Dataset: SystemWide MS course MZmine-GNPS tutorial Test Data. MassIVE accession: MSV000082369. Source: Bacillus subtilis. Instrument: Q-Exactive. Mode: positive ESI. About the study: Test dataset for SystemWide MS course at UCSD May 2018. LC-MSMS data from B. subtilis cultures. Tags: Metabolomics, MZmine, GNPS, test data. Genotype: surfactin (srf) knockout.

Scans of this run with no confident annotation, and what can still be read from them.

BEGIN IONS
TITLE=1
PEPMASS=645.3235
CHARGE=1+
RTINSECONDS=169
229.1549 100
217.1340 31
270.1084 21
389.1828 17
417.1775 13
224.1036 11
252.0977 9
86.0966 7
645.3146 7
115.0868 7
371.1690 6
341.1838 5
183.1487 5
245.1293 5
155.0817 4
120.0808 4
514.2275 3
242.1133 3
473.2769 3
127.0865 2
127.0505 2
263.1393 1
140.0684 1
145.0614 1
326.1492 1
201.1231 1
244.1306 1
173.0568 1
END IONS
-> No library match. No confident formula. Low-mass fragments fit 115.0868 C5H11N2O+, 86.0966 C5H12N+.

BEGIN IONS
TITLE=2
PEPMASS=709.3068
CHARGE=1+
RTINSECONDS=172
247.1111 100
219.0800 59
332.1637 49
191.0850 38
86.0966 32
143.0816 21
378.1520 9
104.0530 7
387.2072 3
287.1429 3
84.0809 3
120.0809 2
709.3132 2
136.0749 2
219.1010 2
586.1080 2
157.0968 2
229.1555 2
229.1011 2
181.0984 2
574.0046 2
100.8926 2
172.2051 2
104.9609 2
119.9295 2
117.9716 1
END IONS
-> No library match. No confident formula. Low-mass fragments fit 143.0816 C6H11N2O2+, 86.0966 C5H12N+. Possible markers: 86.0966 (leucine or isoleucine immonium).

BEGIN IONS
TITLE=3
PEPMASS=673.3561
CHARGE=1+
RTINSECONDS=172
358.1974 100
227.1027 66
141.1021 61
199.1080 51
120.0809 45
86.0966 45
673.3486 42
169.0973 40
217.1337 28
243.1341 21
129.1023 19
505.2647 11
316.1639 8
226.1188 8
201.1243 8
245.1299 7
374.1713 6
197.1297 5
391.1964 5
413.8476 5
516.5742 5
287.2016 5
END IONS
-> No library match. No confident formula. Low-mass fragments fit 120.0809 C8H10N+, 86.0966 C5H12N+. Possible markers: 120.0809 (phenylalanine immonium), 86.0966 (leucine or isoleucine immonium).

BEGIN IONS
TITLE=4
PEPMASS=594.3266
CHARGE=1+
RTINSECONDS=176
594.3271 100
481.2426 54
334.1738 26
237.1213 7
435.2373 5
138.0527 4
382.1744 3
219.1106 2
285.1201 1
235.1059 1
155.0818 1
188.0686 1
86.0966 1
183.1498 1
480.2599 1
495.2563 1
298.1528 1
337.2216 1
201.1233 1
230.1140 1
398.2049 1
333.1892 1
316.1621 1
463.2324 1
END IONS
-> Tentatively CC(C)CC(NC(=O)C(Cc1ccccc1)NC(=O)C1CCCN1C(=O)C1CCCN1C(=O)C(N)C(C)C)C(=O)O or a related isomer (C30H45N5O6, [M+Na]+). Likely class: Polypeptides.
Fragment ions: 138.0527: C5H9NNaO2+; 237.1213: C10H18N2NaO3+; 594.3271: C30H45N5NaO6+ precursor
Ranked candidates for C30H45N5O6 [M+Na]+: CC(C)CC(NC(=O)C(Cc1ccccc1)NC(=O)C1CCCN1C(=O)C1CCCN1C(=O)C(N)C(C)C)C(=O)O (0.37); CCC(C)C(NC(=O)C(Cc1ccccc1)NC(=O)C1CCCN1C(=O)C1CCCN1C(=O)C(N)C(C)C)C(=O)O (in silico) (0.07); not listed (0.56)

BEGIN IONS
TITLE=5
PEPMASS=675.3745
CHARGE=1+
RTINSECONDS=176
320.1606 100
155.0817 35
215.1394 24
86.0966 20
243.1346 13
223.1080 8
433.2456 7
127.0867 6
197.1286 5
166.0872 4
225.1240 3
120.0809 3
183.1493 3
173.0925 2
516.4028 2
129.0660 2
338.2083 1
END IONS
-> C33H51N6O9+; most likely C33H50N6O9 as [M+H]+. No structure assigned. Likely class: Polypeptides.
Fragment ions: 86.0966: C5H12N+; 127.0867: C6H11N2O+; 155.0817: C7H11N2O2+; 197.1286: C10H17N2O2+; 215.1394: C10H19N2O3+; 223.1080: C11H15N2O3+; 320.1606: C16H22N3O4+

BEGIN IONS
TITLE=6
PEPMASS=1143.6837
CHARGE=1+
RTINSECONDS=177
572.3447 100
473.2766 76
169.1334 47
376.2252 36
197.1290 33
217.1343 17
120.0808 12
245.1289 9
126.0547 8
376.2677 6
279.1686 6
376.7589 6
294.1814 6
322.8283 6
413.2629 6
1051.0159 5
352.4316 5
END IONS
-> The ion is C60H91N10O12+. Likely class: Polypeptides.
Fragment ions: 120.0808: C8H10N+; 126.0547: C6H8NO2+; 169.1334: C9H17N2O+; 197.1290: C10H17N2O2+; 217.1343: C13H17N2O+; 245.1289: C14H17N2O2+; 279.1686: C11H19N8O+; 294.1814: C15H24N3O3+

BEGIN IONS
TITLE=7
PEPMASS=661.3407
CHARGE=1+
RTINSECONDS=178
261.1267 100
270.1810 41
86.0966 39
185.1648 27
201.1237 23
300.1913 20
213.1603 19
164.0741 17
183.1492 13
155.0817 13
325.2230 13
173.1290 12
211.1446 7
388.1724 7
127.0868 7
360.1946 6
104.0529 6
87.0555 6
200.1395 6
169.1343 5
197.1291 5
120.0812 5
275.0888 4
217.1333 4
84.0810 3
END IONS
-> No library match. Candidate ion formulas, none certain: C28H49N6O12+, score 0.11. Low-mass fragments fit 169.1343 C9H17N2O+, 155.0817 C7H11N2O2+, 127.0868 C6H11N2O+, 87.0555 C3H7N2O+, 86.0966 C5H12N+. Possible markers: 86.0966 (leucine or isoleucine immonium).

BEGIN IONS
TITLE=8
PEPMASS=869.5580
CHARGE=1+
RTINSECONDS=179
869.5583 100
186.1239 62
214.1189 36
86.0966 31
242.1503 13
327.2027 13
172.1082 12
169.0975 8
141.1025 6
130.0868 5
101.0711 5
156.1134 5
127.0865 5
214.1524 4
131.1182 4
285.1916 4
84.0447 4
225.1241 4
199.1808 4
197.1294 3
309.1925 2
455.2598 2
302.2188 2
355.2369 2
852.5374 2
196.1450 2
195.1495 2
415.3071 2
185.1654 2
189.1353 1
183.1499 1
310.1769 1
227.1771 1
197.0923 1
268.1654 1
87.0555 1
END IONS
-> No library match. No confident formula. Low-mass fragments fit 169.0975 C8H13N2O2+, 141.1025 C7H13N2O+, 131.1182 C6H15N2O+, 130.0868 C6H12NO2+, 101.0711 C4H9N2O+, 86.0966 C5H12N+, 84.0447 C4H6NO+. Possible markers: 86.0966 (leucine or isoleucine immonium).

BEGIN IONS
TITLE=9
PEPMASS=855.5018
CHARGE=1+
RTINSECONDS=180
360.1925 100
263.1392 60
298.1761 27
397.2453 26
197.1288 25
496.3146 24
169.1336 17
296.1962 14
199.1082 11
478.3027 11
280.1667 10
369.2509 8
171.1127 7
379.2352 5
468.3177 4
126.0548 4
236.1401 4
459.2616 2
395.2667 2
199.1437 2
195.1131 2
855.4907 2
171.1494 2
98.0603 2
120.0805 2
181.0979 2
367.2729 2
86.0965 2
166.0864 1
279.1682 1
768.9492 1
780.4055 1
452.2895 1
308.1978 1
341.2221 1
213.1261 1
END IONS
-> Tentatively CC(C)C(NC(=O)C(NC(=O)C1CCCN1C(=O)C(N)C(C)O)C(C)C)C(=O)NC(C(=O)N1CCCC1C(=O)N1CCCC1C(=O)NC(Cc1ccccc1)C(=O)O)C(C)C or a related isomer (C43H66N8O10, [M+H]+). Likely class: Polypeptides.
Fragment ions: 126.0548: C6H8NO2+; 169.1336: C9H17N2O+; 171.1127: C8H15N2O2+; 197.1288: C10H17N2O2+; 199.1082: C9H15N2O3+; 236.1401: C12H18N3O2+; 263.1392: C14H19N2O3+; 280.1667: C14H22N3O3+; 296.1962: C15H26N3O3+; 855.4907: C43H67N8O10+ precursor
Ranked candidates for C43H66N8O10 [M+H]+: CC(C)C(NC(=O)C(NC(=O)C1CCCN1C(=O)C(N)C(C)O)C(C)C)C(=O)NC(C(=O)N1CCCC1C(=O)N1CCCC1C(=O)NC(Cc1ccccc1)C(=O)O)C(C)C (0.64); not listed (0.36)

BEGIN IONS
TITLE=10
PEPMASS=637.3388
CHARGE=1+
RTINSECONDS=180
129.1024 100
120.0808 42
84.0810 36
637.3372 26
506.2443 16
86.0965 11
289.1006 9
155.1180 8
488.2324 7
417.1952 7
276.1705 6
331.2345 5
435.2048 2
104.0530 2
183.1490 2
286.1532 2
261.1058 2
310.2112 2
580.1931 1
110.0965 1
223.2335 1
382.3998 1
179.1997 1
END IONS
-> C30H49N6O7S+; most likely C30H48N6O7S as [M+H]+. No structure assigned.
Fragment ions: 84.0810: C5H10N+; 86.0965: C5H12N+; 120.0808: C8H10N+; 129.1024: C6H13N2O+; 155.1180: C8H15N2O+; 276.1705: C15H22N3O2+; 331.2345: C15H31N4O4+; 488.2324: C24H34N5O4S+; 506.2443: C24H36N5O5S+; 637.3372: C30H49N6O7S+ precursor

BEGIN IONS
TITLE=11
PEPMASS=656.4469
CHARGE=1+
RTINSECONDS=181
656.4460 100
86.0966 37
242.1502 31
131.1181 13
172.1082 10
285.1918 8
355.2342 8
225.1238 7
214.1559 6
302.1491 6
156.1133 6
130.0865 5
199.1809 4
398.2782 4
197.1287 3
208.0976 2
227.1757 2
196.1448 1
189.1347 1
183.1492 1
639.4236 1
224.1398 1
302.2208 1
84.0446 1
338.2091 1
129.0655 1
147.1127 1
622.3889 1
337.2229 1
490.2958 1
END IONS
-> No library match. Candidate ion formulas, none certain: C34H62N3O9+, score 0.51. Under C34H62N3O9+: main product ions: 355.2342 C16H35O8+, 302.1491 C16H20N3O3+, 242.1502 C11H20N3O3+, 227.1757 C12H23N2O2+, 225.1238 C11H17N2O3+, 214.1559 C10H20N3O2+, 208.0976 C11H14NO3+, 199.1809 C11H23N2O+, 197.1287 C10H17N2O2+, 172.1082 C7H14N3O2+, 156.1133 C7H14N3O+, 131.1181 C6H15N2O+, 130.0865 C6H12NO2+, 86.0966 C5H12N+.

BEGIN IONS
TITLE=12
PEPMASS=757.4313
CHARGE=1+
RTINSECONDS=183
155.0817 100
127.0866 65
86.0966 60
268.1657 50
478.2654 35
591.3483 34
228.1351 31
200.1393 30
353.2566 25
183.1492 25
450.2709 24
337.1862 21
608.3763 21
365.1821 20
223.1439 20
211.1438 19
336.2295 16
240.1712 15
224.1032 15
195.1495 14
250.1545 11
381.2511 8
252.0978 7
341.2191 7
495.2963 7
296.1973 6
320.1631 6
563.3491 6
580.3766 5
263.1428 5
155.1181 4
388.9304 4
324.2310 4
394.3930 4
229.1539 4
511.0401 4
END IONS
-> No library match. No confident formula. Low-mass fragments fit 155.0817 C7H11N2O2+, 86.0966 C5H12N+. Possible markers: 86.0966 (leucine or isoleucine immonium).

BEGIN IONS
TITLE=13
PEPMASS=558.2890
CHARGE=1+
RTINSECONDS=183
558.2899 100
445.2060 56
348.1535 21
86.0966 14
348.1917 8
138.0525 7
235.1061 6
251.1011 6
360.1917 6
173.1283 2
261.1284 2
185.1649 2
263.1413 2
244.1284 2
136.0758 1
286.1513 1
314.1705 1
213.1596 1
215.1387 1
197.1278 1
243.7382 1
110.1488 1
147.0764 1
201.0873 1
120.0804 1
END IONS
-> C26H41N5NaO7+; most likely C26H41N5O7 as [M+Na]+. No structure assigned.
Fragment ions: 86.0966: C5H12N+; 138.0525: C5H9NNaO2+; 235.1061: C10H16N2NaO3+; 251.1011: C10H16N2NaO4+; 348.1917: C18H26N3O4+; 558.2899: C26H41N5NaO7+ precursor
Ranked candidates for C26H41N5O7 [M+Na]+: CCC(C)C(NC(=O)C1CCCN1C(=O)C1CCCN1C(=O)C(NC(=O)C1CCC(=O)N1)C(C)C)C(=O)O (in silico) (0.09); CC(C)CC(NC(=O)C1CCCN1C(=O)C1CCCN1C(=O)C(NC(=O)C1CCC(=O)N1)C(C)C)C(=O)O (in silico) (0.04); not listed (0.87)

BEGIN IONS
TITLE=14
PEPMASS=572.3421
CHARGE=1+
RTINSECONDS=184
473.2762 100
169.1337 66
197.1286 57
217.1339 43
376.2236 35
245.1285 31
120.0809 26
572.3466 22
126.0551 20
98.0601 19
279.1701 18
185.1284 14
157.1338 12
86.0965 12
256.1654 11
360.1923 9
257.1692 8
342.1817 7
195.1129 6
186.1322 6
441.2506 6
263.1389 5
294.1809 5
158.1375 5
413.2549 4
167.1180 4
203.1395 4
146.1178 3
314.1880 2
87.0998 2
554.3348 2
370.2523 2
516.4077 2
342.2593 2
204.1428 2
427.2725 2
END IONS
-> Tentatively CC(C)CC(NC(=O)C(Cc1ccccc1)NC(=O)C1CCCN1C(=O)C1CCCN1C(=O)C(N)C(C)C)C(=O)O or a related isomer (C30H45N5O6, [M+H]+).
Fragment ions: 86.0965: C5H12N+; 98.0601: C5H8NO+; 120.0809: C8H10N+; 126.0551: C6H8NO2+; 157.1338: C8H17N2O+; 169.1337: C9H17N2O+; 185.1284: C9H17N2O2+; 195.1129: C10H15N2O2+; 197.1286: C10H17N2O2+; 217.1339: C13H17N2O+; 245.1285: C14H17N2O2+; 256.1654: C12H22N3O3+; 263.1389: C14H19N2O3+; 279.1701: C15H23N2O3+; 294.1809: C15H24N3O3+; 342.1817: C19H24N3O3+; 360.1923: C19H26N3O4+; 376.2236: C20H30N3O4+; 441.2506: C24H33N4O4+; 473.2762: C25H37N4O5+; 572.3466: C30H46N5O6+ precursor
Ranked candidates for C30H45N5O6 [M+H]+: CC(C)CC(NC(=O)C(Cc1ccccc1)NC(=O)C1CCCN1C(=O)C1CCCN1C(=O)C(N)C(C)C)C(=O)O (0.56); CCC(C)C(NC(=O)C(Cc1ccccc1)NC(=O)C1CCCN1C(=O)C1CCCN1C(=O)C(N)C(C)C)C(=O)O (in silico) (0.05); not listed (0.39)

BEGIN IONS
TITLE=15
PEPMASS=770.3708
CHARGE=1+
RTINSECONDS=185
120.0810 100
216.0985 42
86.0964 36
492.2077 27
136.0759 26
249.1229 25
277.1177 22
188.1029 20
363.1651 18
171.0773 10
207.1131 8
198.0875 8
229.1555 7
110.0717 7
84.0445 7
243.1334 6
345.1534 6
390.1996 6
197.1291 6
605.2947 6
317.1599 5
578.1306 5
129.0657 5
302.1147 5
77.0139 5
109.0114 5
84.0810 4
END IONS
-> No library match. No confident formula. Low-mass fragments fit 136.0759 C8H10NO+, 129.0657 C5H9N2O2+, 120.0810 C8H10N+, 86.0964 C5H12N+, 84.0445 C4H6NO+. Possible markers: 136.0759 (tyrosine immonium), 120.0810 (phenylalanine immonium), 86.0964 (leucine or isoleucine immonium).

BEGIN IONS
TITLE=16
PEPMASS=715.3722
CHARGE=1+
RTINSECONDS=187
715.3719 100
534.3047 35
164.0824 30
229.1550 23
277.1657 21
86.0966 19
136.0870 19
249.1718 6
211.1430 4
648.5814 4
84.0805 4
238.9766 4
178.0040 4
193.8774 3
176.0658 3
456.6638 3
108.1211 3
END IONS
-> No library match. No confident formula. Low-mass fragments fit 136.0870 C7H10N3+, 86.0966 C5H12N+, 84.0805 C5H10N+. Possible markers: 86.0966 (leucine or isoleucine immonium).
